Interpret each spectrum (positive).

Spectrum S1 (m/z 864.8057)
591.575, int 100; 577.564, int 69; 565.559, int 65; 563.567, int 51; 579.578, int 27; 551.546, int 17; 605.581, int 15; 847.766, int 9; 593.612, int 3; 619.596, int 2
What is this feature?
Ion formula C54H106NO6+; adduct and structure open. Class: Glycerolipids. A better scan would help confirm this. (p = 0.97). Elutes at 28.5 min.
Peak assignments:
  591.575 C39H75O3+
  565.559 C37H73O3+

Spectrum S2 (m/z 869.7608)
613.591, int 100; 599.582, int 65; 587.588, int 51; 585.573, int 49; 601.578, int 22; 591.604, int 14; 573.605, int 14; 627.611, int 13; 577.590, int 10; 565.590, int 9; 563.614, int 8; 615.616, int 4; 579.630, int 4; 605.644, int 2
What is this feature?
Ion formula C54H102NaO6+; adduct and structure open. A better scan would help confirm this. Elutes at 28.5 min.

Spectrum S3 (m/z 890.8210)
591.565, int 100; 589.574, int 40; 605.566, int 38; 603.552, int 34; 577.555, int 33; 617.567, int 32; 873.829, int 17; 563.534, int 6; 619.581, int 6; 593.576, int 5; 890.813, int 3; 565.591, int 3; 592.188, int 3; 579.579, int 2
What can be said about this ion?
Ion formula C56H108NO6+; adduct and structure open. A better scan would help confirm this. Elutes at 28.5 min.

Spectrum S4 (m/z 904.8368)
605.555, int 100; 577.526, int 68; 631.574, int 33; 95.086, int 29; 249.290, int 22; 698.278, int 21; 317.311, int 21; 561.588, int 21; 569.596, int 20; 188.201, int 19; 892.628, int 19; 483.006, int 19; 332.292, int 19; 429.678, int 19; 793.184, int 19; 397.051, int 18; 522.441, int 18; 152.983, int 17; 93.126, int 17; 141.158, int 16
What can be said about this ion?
Ion formula C57H110NO6+; adduct and structure open. Elutes at 28.6 min.

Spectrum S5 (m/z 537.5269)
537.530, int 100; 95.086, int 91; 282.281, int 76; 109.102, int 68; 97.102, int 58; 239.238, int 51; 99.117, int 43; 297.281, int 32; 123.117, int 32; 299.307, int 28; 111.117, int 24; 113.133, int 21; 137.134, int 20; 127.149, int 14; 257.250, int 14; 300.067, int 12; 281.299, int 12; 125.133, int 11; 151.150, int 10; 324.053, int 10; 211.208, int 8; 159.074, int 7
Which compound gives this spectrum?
By mass alone: 125.133 C9H17+, 123.117 C9H15+, 113.133 C8H17+, 111.117 C8H15+, 109.102 C8H13+, 99.117 C7H15+, 97.102 C7H13+, 95.086 C7H11+. Elutes at 28.6 min.

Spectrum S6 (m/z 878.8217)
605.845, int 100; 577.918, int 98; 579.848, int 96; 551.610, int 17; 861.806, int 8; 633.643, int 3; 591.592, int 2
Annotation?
Ion formula probably C55H108NO6+. Some main peaks are unassigned, so the spectrum may be mixed. Elutes at 28.6 min.

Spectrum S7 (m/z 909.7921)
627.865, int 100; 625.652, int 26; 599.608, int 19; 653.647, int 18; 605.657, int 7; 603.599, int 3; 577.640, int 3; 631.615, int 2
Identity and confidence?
Ion formula C57H106NaO6+; adduct and structure open. A better scan would help confirm this. Elutes at 28.6 min.

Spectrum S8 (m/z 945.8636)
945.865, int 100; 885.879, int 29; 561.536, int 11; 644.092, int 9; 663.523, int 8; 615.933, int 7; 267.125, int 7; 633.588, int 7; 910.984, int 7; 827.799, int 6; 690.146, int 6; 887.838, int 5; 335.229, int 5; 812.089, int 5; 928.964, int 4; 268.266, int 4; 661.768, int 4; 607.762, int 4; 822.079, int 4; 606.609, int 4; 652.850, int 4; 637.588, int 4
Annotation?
Ion formula probably C59H113N2O6+. Another ion of the same compound would help confirm this. Elutes at 28.7 min.

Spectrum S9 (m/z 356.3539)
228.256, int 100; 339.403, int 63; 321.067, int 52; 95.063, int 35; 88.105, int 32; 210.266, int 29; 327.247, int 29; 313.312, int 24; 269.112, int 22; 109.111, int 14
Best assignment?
Ion formula C22H46NO2+; adduct and structure open. Elutes at 28.7 min.

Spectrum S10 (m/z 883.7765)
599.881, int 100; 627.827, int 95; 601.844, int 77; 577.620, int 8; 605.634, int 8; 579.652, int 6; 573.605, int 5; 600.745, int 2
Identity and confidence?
Ion formula C55H104NaO6+; adduct and structure open. A better scan would help confirm this. Some main peaks are unassigned, so the spectrum may be mixed. Elutes at 28.7 min.

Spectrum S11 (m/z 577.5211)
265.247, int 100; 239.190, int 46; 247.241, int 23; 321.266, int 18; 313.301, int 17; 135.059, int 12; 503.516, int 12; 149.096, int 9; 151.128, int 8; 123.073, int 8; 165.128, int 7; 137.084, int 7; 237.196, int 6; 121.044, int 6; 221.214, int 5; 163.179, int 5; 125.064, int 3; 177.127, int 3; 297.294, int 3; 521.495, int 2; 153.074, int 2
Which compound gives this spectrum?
Ion formula probably C37H69O4+. A better scan would help confirm this. Some main peaks are unassigned, so the spectrum may be mixed. Elutes at 28.7 min.

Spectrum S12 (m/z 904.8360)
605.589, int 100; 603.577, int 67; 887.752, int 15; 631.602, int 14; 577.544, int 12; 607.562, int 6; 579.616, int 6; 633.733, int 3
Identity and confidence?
Ion C57H110NO6+, likely [M+NH4]+ of C57H106O6; structure open. A better scan would help confirm this. (p = 0.93). Elutes at 28.8 min.
Peak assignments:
  605.589 C40H77O3+

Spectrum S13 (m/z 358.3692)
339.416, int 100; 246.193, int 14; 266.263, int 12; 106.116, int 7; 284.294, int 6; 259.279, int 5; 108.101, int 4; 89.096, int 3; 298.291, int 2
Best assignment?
Ion formula probably C22H48NO2+. Elutes at 28.8 min.

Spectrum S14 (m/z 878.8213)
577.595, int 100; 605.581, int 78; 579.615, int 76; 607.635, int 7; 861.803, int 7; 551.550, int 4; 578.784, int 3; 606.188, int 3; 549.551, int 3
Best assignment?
Ion formula probably C55H108NO6+. A better scan would help confirm this. Elutes at 28.8 min.

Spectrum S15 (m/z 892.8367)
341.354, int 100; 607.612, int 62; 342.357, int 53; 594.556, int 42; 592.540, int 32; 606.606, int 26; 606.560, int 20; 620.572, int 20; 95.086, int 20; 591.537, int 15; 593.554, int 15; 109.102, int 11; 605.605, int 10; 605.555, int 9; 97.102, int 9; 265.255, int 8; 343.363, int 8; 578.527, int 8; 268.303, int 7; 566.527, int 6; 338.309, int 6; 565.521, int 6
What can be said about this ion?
Ion formula C56H110NO6+; adduct and structure open. Elutes at 28.8 min.

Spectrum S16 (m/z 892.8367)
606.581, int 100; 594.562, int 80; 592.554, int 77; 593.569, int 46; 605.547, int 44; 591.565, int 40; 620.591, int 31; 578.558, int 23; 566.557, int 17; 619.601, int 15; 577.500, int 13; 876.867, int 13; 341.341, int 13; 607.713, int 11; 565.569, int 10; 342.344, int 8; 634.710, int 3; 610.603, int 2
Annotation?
Ion formula probably C56H110NO6+. Elutes at 28.8 min.

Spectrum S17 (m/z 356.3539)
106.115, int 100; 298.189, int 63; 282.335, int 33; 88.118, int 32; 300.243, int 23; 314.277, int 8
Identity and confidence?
Ion formula C22H46NO2+; adduct and structure open. Some main peaks are unassigned, so the spectrum may be mixed. Elutes at 28.8 min.

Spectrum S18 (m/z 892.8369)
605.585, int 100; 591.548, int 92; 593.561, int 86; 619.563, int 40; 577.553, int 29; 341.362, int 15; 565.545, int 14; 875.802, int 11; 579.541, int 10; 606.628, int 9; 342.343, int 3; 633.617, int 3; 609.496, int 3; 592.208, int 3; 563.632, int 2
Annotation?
Ion formula C56H110NO6+; adduct and structure open. Elutes at 28.8 min.

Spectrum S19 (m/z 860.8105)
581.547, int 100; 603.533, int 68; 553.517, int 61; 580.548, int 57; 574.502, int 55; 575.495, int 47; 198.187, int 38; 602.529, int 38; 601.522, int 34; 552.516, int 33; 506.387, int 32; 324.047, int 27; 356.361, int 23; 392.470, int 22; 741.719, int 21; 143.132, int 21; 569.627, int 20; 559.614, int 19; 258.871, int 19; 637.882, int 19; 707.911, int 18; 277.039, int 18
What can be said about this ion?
Ion formula probably C55H106NO5+. Elutes at 28.8 min.

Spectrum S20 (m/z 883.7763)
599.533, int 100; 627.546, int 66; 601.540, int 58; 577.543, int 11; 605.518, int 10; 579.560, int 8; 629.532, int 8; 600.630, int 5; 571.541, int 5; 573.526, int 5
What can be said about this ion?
Ion formula C55H104NaO6+; adduct and structure open. A better scan would help confirm this. Elutes at 28.8 min.

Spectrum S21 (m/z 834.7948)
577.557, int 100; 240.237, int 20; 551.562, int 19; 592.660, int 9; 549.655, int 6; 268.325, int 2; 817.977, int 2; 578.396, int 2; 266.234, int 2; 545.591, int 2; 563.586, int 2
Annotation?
Ion formula probably C53H104NO5+. A better scan would help confirm this. (p = 0.89). Elutes at 28.9 min.
Peak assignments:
  577.557 C38H73O3+

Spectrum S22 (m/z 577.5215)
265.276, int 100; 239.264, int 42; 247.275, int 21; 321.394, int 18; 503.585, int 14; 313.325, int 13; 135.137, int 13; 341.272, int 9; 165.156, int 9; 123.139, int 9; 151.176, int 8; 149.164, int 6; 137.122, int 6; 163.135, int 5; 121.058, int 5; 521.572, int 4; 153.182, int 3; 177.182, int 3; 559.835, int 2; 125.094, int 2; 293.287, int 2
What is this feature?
Ion formula probably C37H69O4+. A better scan would help confirm this. Some main peaks are unassigned, so the spectrum may be mixed. Elutes at 28.9 min.

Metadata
Species: Homo sapiens
MS platform: LTQ Orbitrap Velos
Preparation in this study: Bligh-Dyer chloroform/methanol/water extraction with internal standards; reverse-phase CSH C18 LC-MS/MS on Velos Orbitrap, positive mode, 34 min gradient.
Sample: treatment: viral protein NSP7 plasmid; material: cells; strain: HEK293T; time: 48 h
Study: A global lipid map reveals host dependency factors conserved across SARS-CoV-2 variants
